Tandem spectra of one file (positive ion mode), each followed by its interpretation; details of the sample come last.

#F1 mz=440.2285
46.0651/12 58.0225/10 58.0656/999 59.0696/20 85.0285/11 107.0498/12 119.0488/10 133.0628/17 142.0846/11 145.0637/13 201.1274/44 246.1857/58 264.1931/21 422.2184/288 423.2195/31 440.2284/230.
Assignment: Tentatively CN(C)CC(c1ccc(OC2OC(C(=O)O)C(O)C(O)C2O)cc1)C1(O)CCCCC1 or a related isomer (C22H33NO8, [M+H]+). Class: Organooxygen compounds.
Peak assignments: 440.2284 C22H34NO8+ (precursor); 246.1857 C16H24NO+; 201.1274 C14H17O+; 58.0656 C3H8N+
Chance of each structure for C22H33NO8 [M+H]+: CN(C)CC(c1ccc(OC2OC(C(=O)O)C(O)C(O)C2O)cc1)C1(O)CCCCC1: 68%; none of these: 32%

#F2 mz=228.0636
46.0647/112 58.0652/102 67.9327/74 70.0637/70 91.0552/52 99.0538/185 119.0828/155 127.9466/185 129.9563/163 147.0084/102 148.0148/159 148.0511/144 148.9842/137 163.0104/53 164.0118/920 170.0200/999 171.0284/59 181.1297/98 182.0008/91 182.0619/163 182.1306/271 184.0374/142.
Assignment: Fragments with one fitting formula: 58.0652 C3H8N+, 46.0647 C2H8N+. No confident formula. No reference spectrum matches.

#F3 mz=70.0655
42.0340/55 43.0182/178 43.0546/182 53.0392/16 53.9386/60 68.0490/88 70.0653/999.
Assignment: Likely formula C4H7N ([M+H]+, ion C4H8N+).

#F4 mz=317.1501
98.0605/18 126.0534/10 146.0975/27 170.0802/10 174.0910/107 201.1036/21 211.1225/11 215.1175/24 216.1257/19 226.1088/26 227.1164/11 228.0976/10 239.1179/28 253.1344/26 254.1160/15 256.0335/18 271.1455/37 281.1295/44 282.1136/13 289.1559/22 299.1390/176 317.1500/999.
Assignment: Likely formula C17H20N2O4 ([M+H]+, ion C17H21N2O4+).
Peak assignments: 317.1500 C17H21N2O4+ (precursor); 299.1390 C17H19N2O3+; 239.1179 C15H15N2O+; 216.1257 C13H16N2O+•; 215.1175 C13H15N2O+; 211.1225 C14H15N2+; 174.0910 C11H12NO+; 170.0802 C8H12NO3+; 98.0605 C5H8NO+

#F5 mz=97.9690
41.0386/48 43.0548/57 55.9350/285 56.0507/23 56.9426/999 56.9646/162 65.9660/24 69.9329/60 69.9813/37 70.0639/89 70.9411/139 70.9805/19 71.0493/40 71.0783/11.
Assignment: Reads as inorganic or metal-containing ion.

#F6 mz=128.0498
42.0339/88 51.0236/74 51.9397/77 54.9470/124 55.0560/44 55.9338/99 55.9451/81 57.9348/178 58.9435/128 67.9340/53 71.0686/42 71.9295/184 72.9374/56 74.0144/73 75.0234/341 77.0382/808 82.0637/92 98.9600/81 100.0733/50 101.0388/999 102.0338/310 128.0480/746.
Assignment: Likely formula C9H5N ([M+H]+, ion C9H6N+).
Peak assignments: 128.0480 C9H6N+ (precursor); 102.0338 C7H4N+; 101.0388 C8H5+; 51.0236 C4H3+
Chance of each structure for C9H5N [M+H]+: 2,4-diethynylpyridine, C#Cc1ccnc(C#C)c1: 7%; 3,4-diethynylpyridine, C#Cc1ccncc1C#C: 3%; none of these: 90%

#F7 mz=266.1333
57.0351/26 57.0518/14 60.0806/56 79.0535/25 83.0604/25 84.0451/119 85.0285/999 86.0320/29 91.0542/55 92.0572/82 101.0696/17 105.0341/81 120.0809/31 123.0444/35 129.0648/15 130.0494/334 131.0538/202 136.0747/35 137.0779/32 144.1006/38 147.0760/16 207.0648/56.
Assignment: Fragments with one fitting formula: 130.0494 C5H8NO3+, 91.0542 C7H7+, 85.0285 C4H5O2+, 60.0806 C3H10N+. Commonly read as 85.0285 (the acylcarnitine marker), though other structures fit. No confident formula. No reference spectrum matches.

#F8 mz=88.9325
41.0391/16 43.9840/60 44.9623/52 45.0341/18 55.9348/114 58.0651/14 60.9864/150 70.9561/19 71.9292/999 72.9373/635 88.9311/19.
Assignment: Reads as inorganic or metal-containing ion.

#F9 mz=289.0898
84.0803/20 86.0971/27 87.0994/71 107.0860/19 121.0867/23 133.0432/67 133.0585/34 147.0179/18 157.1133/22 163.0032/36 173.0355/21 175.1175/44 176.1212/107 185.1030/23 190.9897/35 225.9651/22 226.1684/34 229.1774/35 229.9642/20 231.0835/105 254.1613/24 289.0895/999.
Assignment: Fragments with one fitting formula: 107.0860 C8H11+, 84.0803 C5H10N+. Commonly read as 84.0803 (lysine or pipecolate immonium), though other structures fit. No confident formula. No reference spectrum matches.

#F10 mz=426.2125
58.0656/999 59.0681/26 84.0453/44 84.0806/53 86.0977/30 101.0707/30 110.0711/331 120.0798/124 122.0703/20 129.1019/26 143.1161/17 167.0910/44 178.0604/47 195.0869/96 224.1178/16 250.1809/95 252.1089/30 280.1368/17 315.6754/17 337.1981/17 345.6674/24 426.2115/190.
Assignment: Tentatively O-Desmethyltramadol glucuronide, CN(C)CC1CCCCC1(O)c1cccc(OC2OC(C(=O)O)C(O)C(O)C2O)c1 or a related isomer (C21H31NO8, [M+H]+).
Peak assignments: 426.2115 C21H32NO8+ (precursor); 195.0869 C7H15O6+; 167.0910 C6H15O5+; 120.0798 C8H10N+; 84.0806 C5H10N+; 58.0656 C3H8N+
Chance of each structure for C21H31NO8 [M+H]+: O-Desmethyltramadol glucuronide, CN(C)CC1CCCCC1(O)c1cccc(OC2OC(C(=O)O)C(O)C(O)C2O)c1: 67%; none of these: 33%

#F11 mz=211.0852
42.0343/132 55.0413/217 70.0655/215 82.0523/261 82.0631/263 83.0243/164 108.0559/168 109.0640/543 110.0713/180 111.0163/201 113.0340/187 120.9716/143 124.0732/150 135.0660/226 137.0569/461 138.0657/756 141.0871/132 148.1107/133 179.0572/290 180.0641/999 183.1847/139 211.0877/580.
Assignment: Mass differences fit CH4O to 179.0572, C2H8NO4P to 70.0655. Fragments with one fitting formula: 83.0243 C3H3N2O+, 70.0655 C4H8N+, 42.0343 C2H4N+. Commonly read as 70.0655 (proline immonium), though other structures fit. No confident formula. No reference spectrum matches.

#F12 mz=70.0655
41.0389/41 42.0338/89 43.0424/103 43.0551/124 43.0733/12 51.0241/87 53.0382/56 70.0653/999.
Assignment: Tentative composition C4H8N+.
Peak assignments: 70.0653 C4H8N+ (precursor); 53.0382 C4H5+; 43.0551 C3H7+; 42.0338 C2H4N+; 41.0389 C3H5+
Chance of each structure for C4H7N [M+H]+: Butyronitrile, CCCC#N: 32%; 1-Pyrroline, C1=NCCC1: 4%; none of these: 64%

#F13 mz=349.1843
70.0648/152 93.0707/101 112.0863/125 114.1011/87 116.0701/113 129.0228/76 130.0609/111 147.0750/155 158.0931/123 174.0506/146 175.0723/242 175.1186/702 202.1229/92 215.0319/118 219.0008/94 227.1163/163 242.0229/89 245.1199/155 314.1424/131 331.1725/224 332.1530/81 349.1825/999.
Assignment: Tentative composition C12H25N6O6+.
Peak assignments: 349.1825 C12H25N6O6+ (precursor); 331.1725 C12H23N6O5+; 175.1186 C6H15N4O2+; 175.0723 C7H7N6+; 174.0506 C5H8N3O4+; 158.0931 C6H12N3O2+; 130.0609 C4H8N3O2+; 116.0701 C5H10NO2+; 112.0863 C5H10N3+; 93.0707 C7H9+; 70.0648 C4H8N+
Chance of each structure for C12H24N6O6 [M+H]+: Ser-Ser-Arg, NC(N)=NCCCC(NC(=O)C(CO)NC(=O)C(N)CO)C(=O)O: 35%; none of these: 65%

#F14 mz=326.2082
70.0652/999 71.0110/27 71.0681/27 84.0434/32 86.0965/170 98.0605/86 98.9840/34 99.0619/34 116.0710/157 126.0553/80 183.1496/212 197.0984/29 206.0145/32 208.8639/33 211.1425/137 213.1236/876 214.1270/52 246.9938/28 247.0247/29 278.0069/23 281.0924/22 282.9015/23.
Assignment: Tentatively Ile-Pro-Pro, CCC(C)C(N)C(=O)N1CCCC1C(=O)N1CCCC1C(=O)O or a related isomer (C16H27N3O4, [M+H]+). Class: Polypeptides.
Peak assignments: 213.1236 C10H17N2O3+; 183.1496 C10H19N2O+; 126.0553 C6H8NO2+; 116.0710 C5H10NO2+; 98.0605 C5H8NO+; 86.0965 C5H12N+; 70.0652 C4H8N+
Chance of each structure for C16H27N3O4 [M+H]+: Ile-Pro-Pro, CCC(C)C(N)C(=O)N1CCCC1C(=O)N1CCCC1C(=O)O: 55%; Leu-Pro-Pro, CC(C)CC(N)C(=O)N1CCCC1C(=O)N1CCCC1C(=O)O: 13%; none of these: 32%

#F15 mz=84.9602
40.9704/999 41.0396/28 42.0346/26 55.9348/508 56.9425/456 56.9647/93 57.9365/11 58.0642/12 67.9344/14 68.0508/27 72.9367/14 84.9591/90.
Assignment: Reads as inorganic or metal-containing ion.

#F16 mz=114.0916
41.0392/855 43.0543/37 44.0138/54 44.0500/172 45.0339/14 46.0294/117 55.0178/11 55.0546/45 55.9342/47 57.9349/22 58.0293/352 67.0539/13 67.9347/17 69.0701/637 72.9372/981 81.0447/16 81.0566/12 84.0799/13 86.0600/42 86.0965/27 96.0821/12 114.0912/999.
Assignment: Likely formula C6H11NO ([M+H]+, ion C6H12NO+).
Peak assignments: 114.0912 C6H12NO+ (precursor); 86.0600 C4H8NO+; 69.0701 C5H9+; 58.0293 C2H4NO+; 55.0546 C4H7+; 46.0294 CH4NO+; 44.0500 C2H6N+; 44.0138 CH2NO+; 41.0392 C3H5+
Chance of each structure for C6H11NO [M+H]+: N-Formylpiperidine, O=CN1CCCCC1: 28%; Caprolactam, OC1=NCCCCC1: 12%; none of these: 60%

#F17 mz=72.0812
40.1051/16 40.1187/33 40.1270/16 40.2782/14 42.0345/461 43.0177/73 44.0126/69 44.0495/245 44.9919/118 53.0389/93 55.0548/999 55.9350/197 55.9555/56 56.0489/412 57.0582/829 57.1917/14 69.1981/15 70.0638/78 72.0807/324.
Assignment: Tentative composition C4H10N+. This spectrum alone may not be enough to confirm it.
Peak assignments: 72.0807 C4H10N+ (precursor); 56.0489 C3H6N+; 55.0548 C4H7+; 44.0495 C2H6N+; 42.0345 C2H4N+

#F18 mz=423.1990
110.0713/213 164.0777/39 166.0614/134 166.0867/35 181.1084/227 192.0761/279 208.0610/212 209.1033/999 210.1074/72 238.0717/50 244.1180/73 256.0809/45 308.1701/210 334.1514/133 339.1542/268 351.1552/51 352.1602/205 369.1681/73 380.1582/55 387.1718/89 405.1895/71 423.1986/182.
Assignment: Tentative composition C18H27N6O6+.
Peak assignments: 423.1986 C18H27N6O6+ (precursor); 352.1602 C15H22N5O5+; 339.1542 C16H23N2O6+; 334.1514 C15H20N5O4+; 256.0809 C11H14NO6+; 209.1033 C9H13N4O2+; 192.0761 C9H10N3O2+; 181.1084 C8H13N4O+; 166.0614 C7H8N3O2+; 110.0713 C5H8N3+

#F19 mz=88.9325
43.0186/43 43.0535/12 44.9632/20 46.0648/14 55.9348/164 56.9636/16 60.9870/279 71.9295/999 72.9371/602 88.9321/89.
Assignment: Reads as inorganic or metal-containing ion.

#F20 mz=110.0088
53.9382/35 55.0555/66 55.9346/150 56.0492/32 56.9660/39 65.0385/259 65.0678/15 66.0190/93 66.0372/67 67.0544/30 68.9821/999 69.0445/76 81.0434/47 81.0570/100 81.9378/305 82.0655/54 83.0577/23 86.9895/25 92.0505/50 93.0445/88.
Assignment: Reads as inorganic or metal-containing ion.

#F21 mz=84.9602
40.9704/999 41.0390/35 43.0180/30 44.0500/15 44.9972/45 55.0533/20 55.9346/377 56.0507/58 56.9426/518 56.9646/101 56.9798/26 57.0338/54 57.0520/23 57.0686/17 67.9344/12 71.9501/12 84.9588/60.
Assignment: Reads as inorganic or metal-containing ion.

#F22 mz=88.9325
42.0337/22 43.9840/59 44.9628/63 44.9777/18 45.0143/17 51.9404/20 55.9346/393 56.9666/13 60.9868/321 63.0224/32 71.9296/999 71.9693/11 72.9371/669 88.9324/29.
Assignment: Reads as inorganic or metal-containing ion.

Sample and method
Sample origin: Homo sapiens
Mass spectrometer: 6545 Q-TOF LC/MS
Dose: 25 uL injection
Project: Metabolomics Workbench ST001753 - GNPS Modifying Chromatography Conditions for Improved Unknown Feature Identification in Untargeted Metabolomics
Keywords: GNPS
